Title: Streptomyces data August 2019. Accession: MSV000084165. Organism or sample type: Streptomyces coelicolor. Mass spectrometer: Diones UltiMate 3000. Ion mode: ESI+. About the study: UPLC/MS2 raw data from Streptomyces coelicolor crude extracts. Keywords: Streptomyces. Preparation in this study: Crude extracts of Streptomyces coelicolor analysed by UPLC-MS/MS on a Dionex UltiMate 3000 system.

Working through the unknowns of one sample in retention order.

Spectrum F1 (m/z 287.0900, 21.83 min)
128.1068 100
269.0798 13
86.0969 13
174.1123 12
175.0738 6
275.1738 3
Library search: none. Ranked ion formulas (unconfirmed): C11H16ClN4O3+ (score 0.09, explains 80%). Mass differences fit H2O to 269.0798. Small ions: 86.0969 C5H12N+.

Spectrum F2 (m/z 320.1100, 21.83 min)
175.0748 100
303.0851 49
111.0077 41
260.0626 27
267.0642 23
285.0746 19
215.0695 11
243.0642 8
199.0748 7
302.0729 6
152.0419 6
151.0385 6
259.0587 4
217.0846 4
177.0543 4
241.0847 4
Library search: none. Ranked ion formulas (unconfirmed): C14H19NNaO6+ (score 0.12, explains 69%). Small ions: 111.0077 C5H3O3+.

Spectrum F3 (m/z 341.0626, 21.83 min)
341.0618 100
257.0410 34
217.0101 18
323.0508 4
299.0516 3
Tentatively SEK-4b, Cc1cc(O)cc2c1C(=O)CC(O)(Cc1cc(O)cc(=O)o1)O2 (C16H14O7, [M+Na]+).
Assigned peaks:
217.0101 = C9H6NaO5+
257.0410 = C12H10NaO5+
299.0516 = C14H12NaO6+
323.0508 = C16H12NaO6+
341.0618 = C16H14NaO7+ precursor
Structure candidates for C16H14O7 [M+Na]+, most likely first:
0.67 SEK-4b, Cc1cc(O)cc2c1C(=O)CC(O)(Cc1cc(O)cc(=O)o1)O2
0.33 not listed

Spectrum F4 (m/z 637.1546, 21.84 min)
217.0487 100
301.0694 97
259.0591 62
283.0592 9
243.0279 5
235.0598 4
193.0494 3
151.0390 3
Best ion formula, uncertain: C32H29O14+.
Assigned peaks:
217.0487 = C12H9O4+
235.0598 = C12H11O5+
243.0279 = C13H7O5+
259.0591 = C14H11O5+
283.0592 = C16H11O5+
301.0694 = C16H13O6+

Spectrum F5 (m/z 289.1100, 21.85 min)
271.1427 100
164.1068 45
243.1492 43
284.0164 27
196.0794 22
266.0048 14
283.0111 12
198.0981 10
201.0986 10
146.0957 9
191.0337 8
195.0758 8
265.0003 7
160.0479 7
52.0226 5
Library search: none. Formula: undetermined. Small ions: 146.0957 C10H12N+.

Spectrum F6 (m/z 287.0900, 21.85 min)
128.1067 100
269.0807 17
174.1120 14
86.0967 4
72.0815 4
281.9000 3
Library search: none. Ranked ion formulas (unconfirmed): C11H16ClN4O3+ (score 0.08, explains 93%).

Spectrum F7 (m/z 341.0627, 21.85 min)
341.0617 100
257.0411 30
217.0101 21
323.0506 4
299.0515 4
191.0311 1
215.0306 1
Tentatively SEK-4b, Cc1cc(O)cc2c1C(=O)CC(O)(Cc1cc(O)cc(=O)o1)O2 (C16H14O7, [M+Na]+).
Assigned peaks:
217.0101 = C9H6NaO5+
257.0411 = C12H10NaO5+
299.0515 = C14H12NaO6+
323.0506 = C16H12NaO6+
341.0617 = C16H14NaO7+ precursor
Structure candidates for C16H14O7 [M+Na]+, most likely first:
0.67 SEK-4b, Cc1cc(O)cc2c1C(=O)CC(O)(Cc1cc(O)cc(=O)o1)O2
0.33 not listed

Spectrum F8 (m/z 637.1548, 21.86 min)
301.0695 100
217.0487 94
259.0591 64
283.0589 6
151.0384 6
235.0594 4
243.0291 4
Best ion formula, uncertain: C32H29O14+.
Assigned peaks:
151.0384 = C8H7O3+
217.0487 = C12H9O4+
235.0594 = C12H11O5+
259.0591 = C14H11O5+
283.0589 = C16H11O5+
301.0695 = C16H13O6+
